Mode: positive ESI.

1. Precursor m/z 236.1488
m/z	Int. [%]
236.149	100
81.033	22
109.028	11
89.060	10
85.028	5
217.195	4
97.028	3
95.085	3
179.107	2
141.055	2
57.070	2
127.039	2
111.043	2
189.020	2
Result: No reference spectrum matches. Tentative formulas, best first: C10H22NO5+ (score 0.59, explains 69%). If C10H22NO5+: peaks explained: 141.055 C7H9O3+, 127.039 C6H7O3+, 111.043 C6H7O2+, 109.028 C6H5O2+, 97.028 C5H5O2+, 95.085 C7H11+, 89.060 C4H9O2+, 85.028 C4H5O2+, 81.033 C5H5O+, 57.070 C4H9+. Elutes at 1.4 min.

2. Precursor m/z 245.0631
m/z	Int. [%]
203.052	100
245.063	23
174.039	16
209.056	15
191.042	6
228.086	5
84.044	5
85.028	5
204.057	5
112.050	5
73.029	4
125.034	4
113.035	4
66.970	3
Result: Likely formula C8H14O7 ([M+Na]+, ion C8H14NaO7+). Another ion of the same compound would help confirm this. Estimated probability 0.77. Elutes at 1.5 min.
Peak assignments: 245.063 C8H14NaO7+ (precursor); 203.052 C6H12NaO6+; 85.028 C4H5O2+

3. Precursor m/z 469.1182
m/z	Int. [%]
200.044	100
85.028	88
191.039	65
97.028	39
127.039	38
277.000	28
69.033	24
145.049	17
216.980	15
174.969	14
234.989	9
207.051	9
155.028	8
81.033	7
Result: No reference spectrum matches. Formula: undetermined. By mass alone: 127.039 C6H7O3+, 97.028 C5H5O2+, 85.028 C4H5O2+, 81.033 C5H5O+, 69.033 C4H5O+. Elutes at 1.5 min.

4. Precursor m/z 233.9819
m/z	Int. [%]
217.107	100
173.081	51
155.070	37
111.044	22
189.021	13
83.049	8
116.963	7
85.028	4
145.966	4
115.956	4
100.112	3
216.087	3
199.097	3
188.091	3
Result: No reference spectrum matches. Formula: undetermined. Elutes at 1.5 min.

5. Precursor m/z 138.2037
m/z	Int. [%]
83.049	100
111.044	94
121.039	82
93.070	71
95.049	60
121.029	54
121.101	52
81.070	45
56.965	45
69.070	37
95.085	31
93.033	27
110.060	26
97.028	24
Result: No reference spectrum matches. Formula: undetermined. Elutes at 1.5 min.

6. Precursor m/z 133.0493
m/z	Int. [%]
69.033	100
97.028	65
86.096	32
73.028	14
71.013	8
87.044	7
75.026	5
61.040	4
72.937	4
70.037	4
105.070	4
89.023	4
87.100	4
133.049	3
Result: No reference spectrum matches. Formula: undetermined. Precursor loses 2 H2O to 97.028, C2H4O2 to 73.028, CH2O2 + H2O to 69.033. By mass alone: 87.044 C4H7O2+, 73.028 C3H5O2+, 71.013 C3H3O2+, 69.033 C4H5O+. Elutes at 1.5 min.

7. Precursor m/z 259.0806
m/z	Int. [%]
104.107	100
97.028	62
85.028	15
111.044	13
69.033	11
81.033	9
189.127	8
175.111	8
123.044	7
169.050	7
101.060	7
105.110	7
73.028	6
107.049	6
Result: Best ion formula, uncertain: C11H15O7+. May be an in-source fragment. Estimated probability 0.71. Elutes at 1.5 min.
Peak assignments: 169.050 C8H9O4+; 123.044 C7H7O2+; 111.044 C6H7O2+; 107.049 C7H7O+; 101.060 C5H9O2+; 97.028 C5H5O2+; 85.028 C4H5O2+; 81.033 C5H5O+; 73.028 C3H5O2+; 69.033 C4H5O+

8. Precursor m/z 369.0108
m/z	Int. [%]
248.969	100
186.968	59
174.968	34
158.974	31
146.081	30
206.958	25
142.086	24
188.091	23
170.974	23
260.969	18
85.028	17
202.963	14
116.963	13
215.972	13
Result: Reads as inorganic or metal-containing ion. Estimated probability 0.65. Elutes at 1.6 min.

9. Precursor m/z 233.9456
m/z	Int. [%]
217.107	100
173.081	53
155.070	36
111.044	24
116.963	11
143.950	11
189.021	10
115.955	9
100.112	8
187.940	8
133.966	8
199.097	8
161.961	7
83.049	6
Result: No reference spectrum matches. Formula: undetermined. Elutes at 1.6 min.

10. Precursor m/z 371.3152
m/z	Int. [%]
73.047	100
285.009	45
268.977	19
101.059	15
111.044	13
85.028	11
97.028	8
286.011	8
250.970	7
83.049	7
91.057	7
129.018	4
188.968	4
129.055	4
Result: Reads as siloxane background ion. Estimated probability 0.95. Elutes at 1.7 min.

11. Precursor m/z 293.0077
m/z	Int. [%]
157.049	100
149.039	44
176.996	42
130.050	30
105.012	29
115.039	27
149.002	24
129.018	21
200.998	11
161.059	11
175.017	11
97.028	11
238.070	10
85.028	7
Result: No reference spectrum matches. Formula: undetermined. By mass alone: 130.050 C5H8NO3+, 115.039 C5H7O3+, 97.028 C5H5O2+, 85.028 C4H5O2+. Elutes at 1.7 min.

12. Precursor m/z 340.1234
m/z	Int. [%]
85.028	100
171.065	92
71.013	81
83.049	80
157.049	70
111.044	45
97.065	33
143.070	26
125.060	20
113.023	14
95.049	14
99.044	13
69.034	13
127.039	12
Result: Likely formula C12H18O10 ([M+NH4]+, ion C12H22NO10+). Estimated probability 0.75. Elutes at 1.7 min.
Candidates for C12H18O10 [M+NH4]+, with the chance of each: 0.17 Lepidimoic acid, CC1OC(O)C(OC2OC(C(=O)O)=CC(O)C2O)C(O)C1O; 0.03 CC(O)C(O)C(O)C(C=O)OC1OC(C(=O)O)=CC(O)C1O; 0.80 other
Peak assignments: 171.065 C8H11O4+; 157.049 C7H9O4+; 143.070 C7H11O3+; 127.039 C6H7O3+; 125.060 C7H9O2+; 113.023 C5H5O3+; 111.044 C6H7O2+; 99.044 C5H7O2+; 97.065 C6H9O+; 95.049 C6H7O+; 85.028 C4H5O2+; 83.049 C5H7O+; 71.013 C3H3O2+; 69.034 C4H5O+

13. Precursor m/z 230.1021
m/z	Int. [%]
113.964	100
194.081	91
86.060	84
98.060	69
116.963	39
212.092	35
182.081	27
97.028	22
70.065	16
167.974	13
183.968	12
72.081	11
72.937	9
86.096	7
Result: Composition C10H16NO5+; not identified further. Estimated probability 0.98. Elutes at 1.7 min.
Peak assignments: 212.092 C10H14NO4+; 194.081 C10H12NO3+; 182.081 C9H12NO3+; 98.060 C5H8NO+; 97.028 C5H5O2+; 86.096 C5H12N+; 86.060 C4H8NO+; 72.081 C4H10N+; 70.065 C4H8N+

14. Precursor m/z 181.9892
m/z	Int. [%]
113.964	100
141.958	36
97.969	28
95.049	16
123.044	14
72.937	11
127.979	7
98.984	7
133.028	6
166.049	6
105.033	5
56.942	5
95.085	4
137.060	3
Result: Reads as inorganic or metal-containing ion. Estimated probability 0.80. Elutes at 1.8 min.

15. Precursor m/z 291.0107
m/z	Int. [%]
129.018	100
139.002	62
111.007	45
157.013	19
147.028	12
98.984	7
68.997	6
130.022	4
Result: Likely formula C6H11O11P ([M+H]+, ion C6H12O11P+). Estimated probability 0.79. Elutes at 1.8 min.
Peak assignments: 157.013 C6H5O5+; 147.028 C5H7O5+; 129.018 C5H5O4+; 111.007 C5H3O3+; 98.984 H4O4P+; 68.997 C3HO2+

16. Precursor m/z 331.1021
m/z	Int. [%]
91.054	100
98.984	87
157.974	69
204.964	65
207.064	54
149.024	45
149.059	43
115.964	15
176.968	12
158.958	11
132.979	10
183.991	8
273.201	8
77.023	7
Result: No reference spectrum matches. Formula: undetermined. By mass alone: 91.054 C7H7+, 77.023 C2H5O3+. Possible markers: 91.054 (benzyl or tropylium). Elutes at 1.9 min.

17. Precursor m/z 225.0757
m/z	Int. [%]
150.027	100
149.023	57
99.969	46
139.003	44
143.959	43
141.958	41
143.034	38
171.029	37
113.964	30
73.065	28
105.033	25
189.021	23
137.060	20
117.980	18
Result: Best ion formula, uncertain: C11H13O5+. Much of the strong signal is not assigned to this ion. Elutes at 2.2 min.

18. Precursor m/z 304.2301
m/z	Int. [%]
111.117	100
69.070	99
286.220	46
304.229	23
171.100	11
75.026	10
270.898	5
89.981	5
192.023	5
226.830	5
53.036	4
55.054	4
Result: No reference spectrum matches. Tentative formulas, best first: C16H34NO2S+ (score 0.78, explains 69%). Top candidate: [M+H]+ of C16H33NO2S. If C16H34NO2S+: main product ions: 286.220 C16H32NOS+, 111.117 C8H15+, 75.026 C3H7S+, 69.070 C5H9+. Precursor loses H2O to 286.220. Elutes at 2.2 min.

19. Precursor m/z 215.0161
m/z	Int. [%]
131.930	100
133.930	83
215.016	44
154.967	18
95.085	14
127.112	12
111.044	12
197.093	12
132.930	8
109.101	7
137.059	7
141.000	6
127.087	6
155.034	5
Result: Composition C6H8NaO7+; not identified further. Another ion of the same compound would help confirm this. Much of the strong signal is not assigned to this ion. Elutes at 2.3 min.

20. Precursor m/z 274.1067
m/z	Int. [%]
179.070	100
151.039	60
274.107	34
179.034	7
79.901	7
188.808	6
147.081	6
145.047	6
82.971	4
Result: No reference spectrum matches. Tentative formulas, best first: C15H16NO4+ (score 0.84, explains 63%). Top candidate: [M+H]+ of C15H15NO4. If C15H16NO4+: assigned ions: 179.070 C10H11O3+, 179.034 C9H7O4+, 151.039 C8H7O3+, 147.081 C10H11O+. Elutes at 2.3 min.

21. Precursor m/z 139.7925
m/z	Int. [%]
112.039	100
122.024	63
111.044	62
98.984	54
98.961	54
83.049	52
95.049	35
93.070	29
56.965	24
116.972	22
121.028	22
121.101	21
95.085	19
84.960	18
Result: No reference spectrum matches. Formula: undetermined. Elutes at 2.3 min.

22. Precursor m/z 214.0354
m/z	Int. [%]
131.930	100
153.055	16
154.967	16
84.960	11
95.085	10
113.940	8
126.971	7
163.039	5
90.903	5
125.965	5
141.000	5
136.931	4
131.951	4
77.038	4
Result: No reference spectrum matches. Formula: undetermined. Elutes at 2.3 min.

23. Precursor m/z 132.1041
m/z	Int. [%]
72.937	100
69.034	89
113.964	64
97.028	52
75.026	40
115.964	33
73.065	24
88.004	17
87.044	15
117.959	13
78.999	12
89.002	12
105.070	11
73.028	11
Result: Best ion formula, uncertain: C6H14NO2+. Much of the strong signal is not assigned to this ion. Elutes at 2.4 min.

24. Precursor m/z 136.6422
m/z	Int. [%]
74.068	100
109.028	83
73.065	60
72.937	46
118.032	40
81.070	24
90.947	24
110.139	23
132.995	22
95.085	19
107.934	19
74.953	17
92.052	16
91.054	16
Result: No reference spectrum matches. Formula: undetermined. Elutes at 2.4 min.

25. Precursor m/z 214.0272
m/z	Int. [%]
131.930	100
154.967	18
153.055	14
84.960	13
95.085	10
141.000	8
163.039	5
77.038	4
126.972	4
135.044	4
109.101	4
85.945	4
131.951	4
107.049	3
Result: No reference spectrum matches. Formula: undetermined. By mass alone: 153.055 C8H9O3+. Elutes at 2.4 min.

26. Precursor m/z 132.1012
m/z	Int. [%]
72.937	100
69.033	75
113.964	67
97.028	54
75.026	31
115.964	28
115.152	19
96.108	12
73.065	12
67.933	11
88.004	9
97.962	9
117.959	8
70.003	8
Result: Best ion formula, uncertain: C6H14NO2+. This scan alone may not settle the call. Much of the strong signal is not assigned to this ion. Elutes at 2.4 min.

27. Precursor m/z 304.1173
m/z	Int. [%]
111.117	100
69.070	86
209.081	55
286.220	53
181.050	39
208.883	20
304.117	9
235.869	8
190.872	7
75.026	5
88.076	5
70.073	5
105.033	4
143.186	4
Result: Reads as metal adduct ion. Estimated probability 0.55. Elutes at 2.6 min.

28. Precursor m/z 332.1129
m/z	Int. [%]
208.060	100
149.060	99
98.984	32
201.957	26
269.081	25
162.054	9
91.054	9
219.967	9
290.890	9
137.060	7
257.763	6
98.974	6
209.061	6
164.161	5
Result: Likely formula C17H17NO6 ([M+H]+, ion C17H18NO6+). Estimated probability 0.77. Elutes at 2.6 min.
Peak assignments: 269.081 C16H13O4+; 208.060 C10H10NO4+; 162.054 C9H8NO2+; 149.060 C9H9O2+; 137.060 C8H9O2+; 91.054 C7H7+

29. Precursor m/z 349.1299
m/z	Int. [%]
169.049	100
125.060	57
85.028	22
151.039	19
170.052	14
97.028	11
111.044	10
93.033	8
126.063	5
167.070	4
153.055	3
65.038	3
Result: Reads as metal adduct ion. Estimated probability 0.54. Elutes at 3.0 min.

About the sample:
Organisms in the study include: Aspergillaceae sp., Meruliaceae sp.
MS platform: Q Exactive Plus
Study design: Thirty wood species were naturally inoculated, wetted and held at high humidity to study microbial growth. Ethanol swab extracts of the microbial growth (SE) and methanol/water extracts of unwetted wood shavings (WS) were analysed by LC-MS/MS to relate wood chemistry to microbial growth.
Material: unwetted wood shavings
Extract: 50/50 methanol/water
Study: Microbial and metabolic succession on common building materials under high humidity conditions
Tags: metabolomics, built environment, wood
MassIVE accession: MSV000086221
